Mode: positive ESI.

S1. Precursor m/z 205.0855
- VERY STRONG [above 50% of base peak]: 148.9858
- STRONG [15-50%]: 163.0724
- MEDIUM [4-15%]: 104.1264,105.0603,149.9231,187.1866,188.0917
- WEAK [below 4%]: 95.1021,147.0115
Best ion formula, uncertain: C12H13O3+. This scan alone may not settle the call. Much of the strong signal is not assigned to this ion. RT 691 s.

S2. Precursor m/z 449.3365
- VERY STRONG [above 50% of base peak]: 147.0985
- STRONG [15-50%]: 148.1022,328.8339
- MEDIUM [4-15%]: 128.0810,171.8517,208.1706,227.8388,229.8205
Best ion formula, uncertain: C26H45N2O4+. This scan alone may not settle the call. Much of the strong signal is not assigned to this ion. RT 705 s.

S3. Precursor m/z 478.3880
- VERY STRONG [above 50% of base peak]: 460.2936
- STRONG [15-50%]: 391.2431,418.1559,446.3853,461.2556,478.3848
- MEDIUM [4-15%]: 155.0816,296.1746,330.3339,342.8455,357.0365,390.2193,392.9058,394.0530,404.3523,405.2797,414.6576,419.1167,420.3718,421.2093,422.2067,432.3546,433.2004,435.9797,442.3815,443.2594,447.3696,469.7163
Best ion formula, uncertain: C29H52NO4+. This scan alone may not settle the call. Much of the strong signal is not assigned to this ion. RT 696 s.

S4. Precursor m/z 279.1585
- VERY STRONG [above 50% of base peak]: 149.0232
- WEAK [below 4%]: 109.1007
Tentatively Dibutyl phthalate, CCCCOC(=O)c1ccccc1C(=O)OCCCC or a related isomer (C16H22O4, [M+H]+). RT 681 s.
Candidates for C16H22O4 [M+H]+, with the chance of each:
- Dibutyl phthalate, CCCCOC(=O)c1ccccc1C(=O)OCCCC, p=0.52
- Diisobutyl phthalate, CC(C)COC(=O)c1ccccc1C(=O)OCC(C)C, p=0.07
- MEHP, CCCCC(CC)COC(=O)c1ccccc1C(=O)O, p=0.05
- not listed, p=0.36

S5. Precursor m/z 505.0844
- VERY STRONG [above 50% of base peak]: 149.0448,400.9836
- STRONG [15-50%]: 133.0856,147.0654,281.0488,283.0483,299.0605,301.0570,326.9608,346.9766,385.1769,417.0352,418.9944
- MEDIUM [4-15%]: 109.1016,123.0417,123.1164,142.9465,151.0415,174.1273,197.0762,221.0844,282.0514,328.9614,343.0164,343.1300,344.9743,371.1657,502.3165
Low-mass fragments fit 174.1273 C12H16N+, 133.0856 C6H13O3+, 123.1164 C9H15+, 109.1016 C8H13+. Commonly read as 133.0856 (polyethylene glycol unit), though other structures fit. No formula scored well. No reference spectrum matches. RT 700 s.

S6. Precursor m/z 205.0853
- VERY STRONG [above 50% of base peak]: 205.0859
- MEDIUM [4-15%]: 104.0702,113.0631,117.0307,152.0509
Best ion formula, uncertain: C12H13O3+. RT 680 s.

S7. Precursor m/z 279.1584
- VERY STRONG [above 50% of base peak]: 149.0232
Likely formula C16H22O4 ([M+H]+, ion C16H23O4+). RT 693 s.
Candidates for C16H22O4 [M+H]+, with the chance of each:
- Dibutyl phthalate, CCCCOC(=O)c1ccccc1C(=O)OCCCC, p=0.30
- Diisobutyl phthalate, CC(C)COC(=O)c1ccccc1C(=O)OCC(C)C, p=0.11
- MEHP, CCCCC(CC)COC(=O)c1ccccc1C(=O)O, p=0.07
- Octyl hydrogen phthalate, CCCCCCCCOC(=O)c1ccccc1C(=O)O, p=0.05
- not listed, p=0.47

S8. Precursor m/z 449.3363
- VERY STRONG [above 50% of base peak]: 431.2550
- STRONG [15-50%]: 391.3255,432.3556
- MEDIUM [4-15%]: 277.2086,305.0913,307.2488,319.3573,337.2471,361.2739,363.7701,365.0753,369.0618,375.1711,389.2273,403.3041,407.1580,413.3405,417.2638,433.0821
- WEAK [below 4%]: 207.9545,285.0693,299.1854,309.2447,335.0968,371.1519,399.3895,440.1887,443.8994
Best ion formula, uncertain: C26H45N2O4+. This scan alone may not settle the call. Much of the strong signal is not assigned to this ion. RT 694 s.

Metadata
Species: Homo sapiens
Mass spectrometer: LTQ Velos ETD
Material: blood plasma
Method: LC-MS/MS lipidomics, positive mode
Clinical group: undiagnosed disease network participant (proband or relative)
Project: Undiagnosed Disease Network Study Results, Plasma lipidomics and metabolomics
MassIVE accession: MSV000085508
